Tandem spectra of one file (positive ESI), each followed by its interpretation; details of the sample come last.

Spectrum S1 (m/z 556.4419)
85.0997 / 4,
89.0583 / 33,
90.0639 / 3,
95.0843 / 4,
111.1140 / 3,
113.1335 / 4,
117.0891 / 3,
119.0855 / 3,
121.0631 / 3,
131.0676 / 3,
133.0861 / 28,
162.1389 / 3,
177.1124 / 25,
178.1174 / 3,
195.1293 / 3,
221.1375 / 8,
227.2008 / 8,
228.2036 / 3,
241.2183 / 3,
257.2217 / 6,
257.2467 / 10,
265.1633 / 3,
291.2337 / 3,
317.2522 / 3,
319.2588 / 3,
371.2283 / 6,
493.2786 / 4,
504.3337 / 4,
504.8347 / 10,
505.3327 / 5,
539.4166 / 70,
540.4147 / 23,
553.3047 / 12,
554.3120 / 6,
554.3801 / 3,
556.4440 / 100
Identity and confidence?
Likely formula C28H58O9 ([M+NH4]+, ion C28H62NO9+). A better scan would help confirm this. Retention 6.6 min.
Ranked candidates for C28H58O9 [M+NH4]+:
Octaethylene glycol monododecyl ether, CCCCCCCCCCCCOCCOCCOCCOCCOCCOCCOCCOCCO 40%
CCCCCCOCCOCCOCCOCCOCCOCCOCCOCCOCCCCCC 4%
CCCCCCCCCCCCC(O)COCCOCCOCCOCCOCCOCCOCCO 3%
not listed 53%
Peak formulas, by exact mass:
95.0843 = C7H11+
119.0855 = C9H11+
133.0861 = C6H13O3+
221.1375 = C10H21O5+
227.2008 = C14H27O2+
257.2467 = C16H33O2+
265.1633 = C12H25O6+
371.2283 = C16H35O9+ (C12H27N lost)
539.4166 = C28H59O9+ (NH3 lost)
556.4440 = precursor

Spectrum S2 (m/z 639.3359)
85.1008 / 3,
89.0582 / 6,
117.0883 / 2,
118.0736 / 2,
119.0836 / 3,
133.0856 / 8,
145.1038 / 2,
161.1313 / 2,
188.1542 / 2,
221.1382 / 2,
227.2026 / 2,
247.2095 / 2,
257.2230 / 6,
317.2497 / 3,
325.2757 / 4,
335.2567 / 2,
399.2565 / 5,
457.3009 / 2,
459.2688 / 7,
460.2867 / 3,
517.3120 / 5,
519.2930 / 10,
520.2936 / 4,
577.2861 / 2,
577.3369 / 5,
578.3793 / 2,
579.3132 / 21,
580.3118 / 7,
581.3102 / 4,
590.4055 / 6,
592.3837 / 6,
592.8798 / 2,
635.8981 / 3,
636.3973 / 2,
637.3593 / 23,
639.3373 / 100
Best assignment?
Best ion formula, uncertain: C31H52NaO12+. A better scan would help confirm this. Retention 6.5 min.
Peak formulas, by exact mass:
85.1008 = C6H13+
133.0856 = C6H13O3+
161.1313 = C12H17+
221.1382 = C10H21O5+
399.2565 = C18H39O9+
457.3009 = C21H45O10+ (C10H7NaO2 lost)
459.2688 = C25H40NaO6+ (C6H12O6 lost)
577.3369 = C30H50NaO9+ (CH2O3 lost)
579.3132 = C29H48NaO10+ (C2H4O2 lost)
639.3373 = precursor

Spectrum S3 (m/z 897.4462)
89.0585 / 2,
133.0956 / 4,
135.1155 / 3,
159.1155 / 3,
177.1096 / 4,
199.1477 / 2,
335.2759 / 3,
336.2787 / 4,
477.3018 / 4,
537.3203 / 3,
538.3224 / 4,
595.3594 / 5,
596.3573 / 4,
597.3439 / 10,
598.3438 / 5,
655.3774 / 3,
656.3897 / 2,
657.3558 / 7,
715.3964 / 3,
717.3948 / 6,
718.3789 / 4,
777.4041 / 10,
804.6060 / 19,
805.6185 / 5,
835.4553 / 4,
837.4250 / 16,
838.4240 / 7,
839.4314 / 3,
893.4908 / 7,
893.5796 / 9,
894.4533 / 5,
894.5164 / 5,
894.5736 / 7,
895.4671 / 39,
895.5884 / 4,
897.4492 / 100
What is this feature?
Best ion formula, uncertain: C43H70NaO18+. A better scan would help confirm this. Retention 6.6 min.

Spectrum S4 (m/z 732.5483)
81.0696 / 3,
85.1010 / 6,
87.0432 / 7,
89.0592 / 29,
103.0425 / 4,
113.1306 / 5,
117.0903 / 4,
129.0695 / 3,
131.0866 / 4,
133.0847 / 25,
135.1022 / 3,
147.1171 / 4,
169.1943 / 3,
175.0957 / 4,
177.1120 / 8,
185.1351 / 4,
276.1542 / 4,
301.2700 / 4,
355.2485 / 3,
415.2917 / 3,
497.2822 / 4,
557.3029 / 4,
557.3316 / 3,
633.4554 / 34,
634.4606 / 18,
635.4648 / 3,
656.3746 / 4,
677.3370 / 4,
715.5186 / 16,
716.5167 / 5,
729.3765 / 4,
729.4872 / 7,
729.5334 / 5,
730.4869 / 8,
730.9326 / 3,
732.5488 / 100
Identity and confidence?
Best ion formula, uncertain: C36H78NO13+. Retention 6.5 min.
Ranked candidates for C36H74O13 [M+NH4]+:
CCCCCCCCCCCCOCCOCCOCCOCCOCCOCCOCCOCCOCCOCCOCCOCCO 39%
not listed 61%
Peak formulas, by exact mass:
81.0696 = C6H9+
85.1010 = C6H13+
87.0432 = C4H7O2+
89.0592 = C4H9O2+
117.0903 = C6H13O2+
129.0695 = C10H9+
133.0847 = C6H13O3+
135.1022 = C6H15O3+
147.1171 = C11H15+
169.1943 = C12H25+
175.0957 = C8H15O4+
355.2485 = C20H35O5+
633.4554 = C34H65O10+ (C2H13NO3 lost)
715.5186 = C36H75O13+ (NH3 lost)
716.5167 = C35H74NO13+ (CH4 lost)
732.5488 = precursor

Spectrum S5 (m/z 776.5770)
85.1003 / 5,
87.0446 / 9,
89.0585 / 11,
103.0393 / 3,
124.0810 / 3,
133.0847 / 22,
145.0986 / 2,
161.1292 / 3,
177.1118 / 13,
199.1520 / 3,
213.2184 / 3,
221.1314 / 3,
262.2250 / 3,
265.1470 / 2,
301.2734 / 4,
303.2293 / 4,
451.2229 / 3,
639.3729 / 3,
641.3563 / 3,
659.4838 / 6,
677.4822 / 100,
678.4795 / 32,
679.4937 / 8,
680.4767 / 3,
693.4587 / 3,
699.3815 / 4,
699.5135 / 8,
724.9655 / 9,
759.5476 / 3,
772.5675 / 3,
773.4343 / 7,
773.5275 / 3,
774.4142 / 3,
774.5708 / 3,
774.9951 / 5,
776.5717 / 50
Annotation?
Best ion formula, uncertain: C38H82NO14+. A better scan would help confirm this. Retention 6.5 min.
Peak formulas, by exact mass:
85.1003 = C6H13+
87.0446 = C4H7O2+
133.0847 = C6H13O3+
301.2734 = C18H37O3+
677.4822 = C36H69O11+ (C2H13NO3 lost)
678.4795 = C35H68NO11+ (C3H14O3 lost)
679.4937 = C36H71O11+ (C2H11NO3 lost)
776.5717 = precursor

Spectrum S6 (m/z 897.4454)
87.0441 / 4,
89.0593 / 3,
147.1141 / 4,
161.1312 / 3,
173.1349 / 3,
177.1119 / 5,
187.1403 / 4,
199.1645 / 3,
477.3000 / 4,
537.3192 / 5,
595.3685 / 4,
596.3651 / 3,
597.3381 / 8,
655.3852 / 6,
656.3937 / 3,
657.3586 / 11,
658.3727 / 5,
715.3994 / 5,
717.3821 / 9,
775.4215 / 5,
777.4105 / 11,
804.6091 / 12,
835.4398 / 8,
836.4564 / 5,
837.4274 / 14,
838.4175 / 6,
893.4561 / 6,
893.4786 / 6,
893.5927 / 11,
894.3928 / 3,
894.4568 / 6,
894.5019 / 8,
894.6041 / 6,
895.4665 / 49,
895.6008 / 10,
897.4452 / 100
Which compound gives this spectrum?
Best ion formula, uncertain: C43H70NaO18+. A better scan would help confirm this. Retention 6.5 min.

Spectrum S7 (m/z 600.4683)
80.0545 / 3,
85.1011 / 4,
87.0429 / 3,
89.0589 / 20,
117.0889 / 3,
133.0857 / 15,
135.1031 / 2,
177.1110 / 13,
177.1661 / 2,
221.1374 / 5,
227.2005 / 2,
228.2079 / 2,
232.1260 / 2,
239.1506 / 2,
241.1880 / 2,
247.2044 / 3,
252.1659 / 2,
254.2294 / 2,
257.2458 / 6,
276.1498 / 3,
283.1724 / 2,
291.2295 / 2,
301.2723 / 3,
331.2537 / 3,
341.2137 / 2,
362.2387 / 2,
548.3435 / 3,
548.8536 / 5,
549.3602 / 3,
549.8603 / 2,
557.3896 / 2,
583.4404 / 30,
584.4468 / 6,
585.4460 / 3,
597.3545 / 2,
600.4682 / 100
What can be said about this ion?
Tentatively Polidocanol, CCCCCCCCCCCCOCCOCCOCCOCCOCCOCCOCCOCCOCCO or a related isomer (C30H62O10, [M+NH4]+). Class: Organooxygen compounds. Retention 6.6 min.
Ranked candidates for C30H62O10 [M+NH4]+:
Polidocanol, CCCCCCCCCCCCOCCOCCOCCOCCOCCOCCOCCOCCOCCO 61%
not listed 39%
Peak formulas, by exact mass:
85.1011 = C6H13+
87.0429 = C4H7O2+
89.0589 = C4H9O2+
133.0857 = C6H13O3+
221.1374 = C10H21O5+
227.2005 = C14H27O2+
247.2044 = C17H27O+
257.2458 = C16H33O2+
291.2295 = C19H31O2+
301.2723 = C18H37O3+
583.4404 = C30H63O10+ (NH3 lost)
600.4682 = precursor

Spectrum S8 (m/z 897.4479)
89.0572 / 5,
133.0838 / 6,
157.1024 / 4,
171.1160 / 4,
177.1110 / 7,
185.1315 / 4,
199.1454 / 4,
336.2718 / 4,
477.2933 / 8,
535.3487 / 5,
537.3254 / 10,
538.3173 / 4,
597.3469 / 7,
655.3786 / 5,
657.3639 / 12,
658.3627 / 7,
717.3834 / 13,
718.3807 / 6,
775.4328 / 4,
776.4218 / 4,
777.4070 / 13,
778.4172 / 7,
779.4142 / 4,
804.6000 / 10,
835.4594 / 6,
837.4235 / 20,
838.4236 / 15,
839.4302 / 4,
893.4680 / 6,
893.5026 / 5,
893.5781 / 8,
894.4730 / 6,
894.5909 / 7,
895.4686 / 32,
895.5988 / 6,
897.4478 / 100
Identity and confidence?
Best ion formula, uncertain: C43H70NaO18+. A better scan would help confirm this. Retention 6.5 min.

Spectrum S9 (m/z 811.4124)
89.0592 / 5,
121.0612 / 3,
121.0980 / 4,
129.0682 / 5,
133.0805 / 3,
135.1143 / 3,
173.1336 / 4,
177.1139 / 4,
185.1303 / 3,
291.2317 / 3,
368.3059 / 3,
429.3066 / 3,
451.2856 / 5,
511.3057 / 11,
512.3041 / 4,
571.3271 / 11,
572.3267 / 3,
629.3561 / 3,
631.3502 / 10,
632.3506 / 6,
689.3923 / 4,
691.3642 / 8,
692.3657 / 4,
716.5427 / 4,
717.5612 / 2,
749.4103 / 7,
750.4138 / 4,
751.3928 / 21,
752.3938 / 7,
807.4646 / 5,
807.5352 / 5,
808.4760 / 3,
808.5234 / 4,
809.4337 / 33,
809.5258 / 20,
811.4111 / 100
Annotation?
Best ion formula, uncertain: C39H64NaO16+. A better scan would help confirm this. Retention 6.5 min.

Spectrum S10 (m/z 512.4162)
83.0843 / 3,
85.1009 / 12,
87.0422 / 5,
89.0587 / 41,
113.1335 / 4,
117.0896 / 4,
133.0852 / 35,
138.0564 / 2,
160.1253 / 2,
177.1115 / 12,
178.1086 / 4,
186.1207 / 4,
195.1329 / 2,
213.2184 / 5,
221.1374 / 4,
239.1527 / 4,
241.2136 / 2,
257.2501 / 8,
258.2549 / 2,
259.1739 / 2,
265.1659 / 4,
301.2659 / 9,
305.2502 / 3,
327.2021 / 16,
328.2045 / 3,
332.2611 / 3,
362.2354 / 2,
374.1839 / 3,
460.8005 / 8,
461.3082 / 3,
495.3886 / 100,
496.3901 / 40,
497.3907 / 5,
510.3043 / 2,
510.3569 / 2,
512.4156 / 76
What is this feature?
Tentatively Dodecylheptaglycol, CCCCCCCCCCCCOCCOCCOCCOCCOCCOCCOCCO or a related isomer (C26H54O8, [M+NH4]+). Class: Organooxygen compounds. Retention 6.6 min.
Ranked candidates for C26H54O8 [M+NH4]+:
Dodecylheptaglycol, CCCCCCCCCCCCOCCOCCOCCOCCOCCOCCOCCO 67%
not listed 33%
Peak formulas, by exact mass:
85.1009 = C6H13+
89.0587 = C4H9O2+
133.0852 = C6H13O3+
221.1374 = C10H21O5+
327.2021 = C14H31O8+ (C12H27N lost)
495.3886 = C26H55O8+ (NH3 lost)
512.4156 = precursor

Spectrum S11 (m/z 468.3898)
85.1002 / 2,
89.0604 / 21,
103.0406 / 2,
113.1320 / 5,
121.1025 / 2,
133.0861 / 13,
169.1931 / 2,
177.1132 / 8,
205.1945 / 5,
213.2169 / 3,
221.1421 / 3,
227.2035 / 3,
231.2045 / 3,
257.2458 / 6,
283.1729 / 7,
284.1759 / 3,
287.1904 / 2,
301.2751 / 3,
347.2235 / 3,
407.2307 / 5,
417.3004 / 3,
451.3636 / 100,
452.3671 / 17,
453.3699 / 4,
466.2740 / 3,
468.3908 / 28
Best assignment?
Tentatively Hexaethylene glycol monododecyl ether, CCCCCCCCCCCCOCCOCCOCCOCCOCCOCCO or a related isomer (C24H50O7, [M+NH4]+). Class: Organooxygen compounds. Retention 6.6 min.
Ranked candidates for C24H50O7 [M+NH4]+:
Hexaethylene glycol monododecyl ether, CCCCCCCCCCCCOCCOCCOCCOCCOCCOCCO 69%
not listed 31%
Peak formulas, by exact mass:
113.1320 = C8H17+
205.1945 = C15H25+
257.2458 = C16H33O2+
283.1729 = C12H27O7+ (C12H27N lost)
451.3636 = C24H51O7+ (NH3 lost)
468.3908 = precursor

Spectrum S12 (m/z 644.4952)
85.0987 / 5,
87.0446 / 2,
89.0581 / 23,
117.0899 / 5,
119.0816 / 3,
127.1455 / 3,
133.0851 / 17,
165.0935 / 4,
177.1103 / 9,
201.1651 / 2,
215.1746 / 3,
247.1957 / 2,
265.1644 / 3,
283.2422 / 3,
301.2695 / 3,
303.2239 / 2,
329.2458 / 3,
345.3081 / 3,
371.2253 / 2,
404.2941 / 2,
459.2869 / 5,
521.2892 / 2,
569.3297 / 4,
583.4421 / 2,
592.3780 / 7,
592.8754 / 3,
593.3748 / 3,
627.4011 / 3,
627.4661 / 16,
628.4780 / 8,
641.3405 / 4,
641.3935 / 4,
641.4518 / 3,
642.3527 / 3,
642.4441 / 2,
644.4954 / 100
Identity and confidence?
Best ion formula, uncertain: C32H70NO11+. Retention 6.6 min.

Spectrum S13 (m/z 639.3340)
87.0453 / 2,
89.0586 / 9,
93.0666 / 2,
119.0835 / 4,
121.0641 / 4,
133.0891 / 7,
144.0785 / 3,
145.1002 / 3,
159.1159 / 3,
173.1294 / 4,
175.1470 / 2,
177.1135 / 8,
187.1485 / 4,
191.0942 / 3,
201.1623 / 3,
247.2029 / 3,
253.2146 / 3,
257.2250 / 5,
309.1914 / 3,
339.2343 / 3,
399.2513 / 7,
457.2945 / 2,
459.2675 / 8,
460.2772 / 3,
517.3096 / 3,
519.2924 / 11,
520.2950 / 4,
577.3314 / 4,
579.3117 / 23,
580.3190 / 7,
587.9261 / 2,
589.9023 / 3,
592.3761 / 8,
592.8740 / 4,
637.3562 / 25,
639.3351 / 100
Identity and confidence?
Best ion formula, uncertain: C31H52NaO12+. A better scan would help confirm this. Retention 6.5 min.
Peak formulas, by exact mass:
89.0586 = C4H9O2+
121.0641 = C8H9O+
145.1002 = C11H13+
159.1159 = C12H15+
175.1470 = C13H19+
187.1485 = C14H19+
247.2029 = C15H28NaO+
309.1914 = C14H29O7+
399.2513 = C23H36NaO4+
460.2772 = C25H41NaO6+•
517.3096 = C28H46NaO7+ (C3H6O5 lost)
577.3314 = C30H50NaO9+ (CH2O3 lost)
579.3117 = C29H48NaO10+ (C2H4O2 lost)
580.3190 = C29H49NaO10+•
639.3351 = precursor

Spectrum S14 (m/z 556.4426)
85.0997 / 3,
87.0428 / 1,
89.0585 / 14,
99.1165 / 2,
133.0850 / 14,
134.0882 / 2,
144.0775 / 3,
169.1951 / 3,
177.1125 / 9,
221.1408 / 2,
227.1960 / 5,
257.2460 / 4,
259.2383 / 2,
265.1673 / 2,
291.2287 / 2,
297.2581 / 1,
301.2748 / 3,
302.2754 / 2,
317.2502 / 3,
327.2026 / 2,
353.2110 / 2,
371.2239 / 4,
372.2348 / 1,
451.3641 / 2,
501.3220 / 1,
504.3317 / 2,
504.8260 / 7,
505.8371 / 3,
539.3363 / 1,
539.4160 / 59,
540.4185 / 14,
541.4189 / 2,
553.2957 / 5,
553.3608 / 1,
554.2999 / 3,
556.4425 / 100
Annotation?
Likely formula C28H58O9 ([M+NH4]+, ion C28H62NO9+). A better scan would help confirm this. Retention 6.6 min.
Ranked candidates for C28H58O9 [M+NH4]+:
Octaethylene glycol monododecyl ether, CCCCCCCCCCCCOCCOCCOCCOCCOCCOCCOCCOCCO 40%
CCCCCCOCCOCCOCCOCCOCCOCCOCCOCCOCCCCCC 4%
CCCCCCCCCCCCC(O)COCCOCCOCCOCCOCCOCCOCCO 3%
not listed 53%
Peak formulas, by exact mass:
133.0850 = C6H13O3+
169.1951 = C12H25+
257.2460 = C16H33O2+
301.2748 = C18H37O3+
539.4160 = C28H59O9+ (NH3 lost)
556.4425 = precursor

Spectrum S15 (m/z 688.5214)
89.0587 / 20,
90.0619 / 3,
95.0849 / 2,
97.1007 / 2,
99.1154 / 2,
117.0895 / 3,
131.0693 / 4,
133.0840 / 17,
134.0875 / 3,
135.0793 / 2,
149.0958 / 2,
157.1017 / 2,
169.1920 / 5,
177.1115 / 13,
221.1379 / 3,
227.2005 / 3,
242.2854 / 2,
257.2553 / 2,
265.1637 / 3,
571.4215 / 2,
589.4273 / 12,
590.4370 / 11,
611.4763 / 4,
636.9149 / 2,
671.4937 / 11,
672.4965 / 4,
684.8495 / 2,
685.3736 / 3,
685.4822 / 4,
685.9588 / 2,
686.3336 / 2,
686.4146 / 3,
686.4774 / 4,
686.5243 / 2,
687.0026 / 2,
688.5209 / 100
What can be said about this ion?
Best ion formula, uncertain: C34H74NO12+. Class: Organooxygen compounds. Retention 6.5 min.
Ranked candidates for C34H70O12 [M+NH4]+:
CCCCCCCCCCCCOCCOCCOCCOCCOCCOCCOCCOCCOCCOCCOCCO 19%
not listed 81%
Peak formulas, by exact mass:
89.0587 = C4H9O2+
95.0849 = C7H11+
97.1007 = C7H13+
131.0693 = C6H11O3+
135.0793 = C9H11O+
149.0958 = C10H13O+
157.1017 = C12H13+
221.1379 = C10H21O5+
227.2005 = C14H27O2+
265.1637 = C12H25O6+
571.4215 = C32H59O8+ (C2H15NO4 lost)
589.4273 = C32H61O9+ (C2H13NO3 lost)
671.4937 = C34H71O12+ (NH3 lost)
688.5209 = precursor

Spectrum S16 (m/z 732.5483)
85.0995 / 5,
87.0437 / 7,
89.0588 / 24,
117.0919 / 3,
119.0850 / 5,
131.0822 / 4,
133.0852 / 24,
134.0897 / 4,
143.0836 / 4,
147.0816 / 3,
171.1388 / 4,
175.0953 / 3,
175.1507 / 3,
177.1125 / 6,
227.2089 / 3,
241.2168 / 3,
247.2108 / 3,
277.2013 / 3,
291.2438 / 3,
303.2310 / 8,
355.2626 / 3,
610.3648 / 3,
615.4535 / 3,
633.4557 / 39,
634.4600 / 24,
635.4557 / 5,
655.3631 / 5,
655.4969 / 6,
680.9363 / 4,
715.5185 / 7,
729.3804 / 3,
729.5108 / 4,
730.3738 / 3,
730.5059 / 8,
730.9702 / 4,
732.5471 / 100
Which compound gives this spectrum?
Best ion formula, uncertain: C36H78NO13+. Retention 6.5 min.
Ranked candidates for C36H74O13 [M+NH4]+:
CCCCCCCCCCCCOCCOCCOCCOCCOCCOCCOCCOCCOCCOCCOCCOCCO 39%
not listed 61%
Peak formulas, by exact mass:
87.0437 = C4H7O2+
89.0588 = C4H9O2+
119.0850 = C9H11+
133.0852 = C6H13O3+
175.0953 = C8H15O4+
241.2168 = C15H29O2+
277.2013 = C14H29O5+
303.2310 = C20H31O2+
355.2626 = C24H35O2+
633.4557 = C34H65O10+ (C2H13NO3 lost)
655.4969 = C34H71O11+ (C2H7NO2 lost)
715.5185 = C36H75O13+ (NH3 lost)
732.5471 = precursor

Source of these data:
Organism or sample type: Homo sapiens
Instrument: maXis
Study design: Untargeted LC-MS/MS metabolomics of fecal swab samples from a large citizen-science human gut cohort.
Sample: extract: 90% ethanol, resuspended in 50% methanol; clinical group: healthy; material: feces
Title: AmericanGut3K dataset
Repository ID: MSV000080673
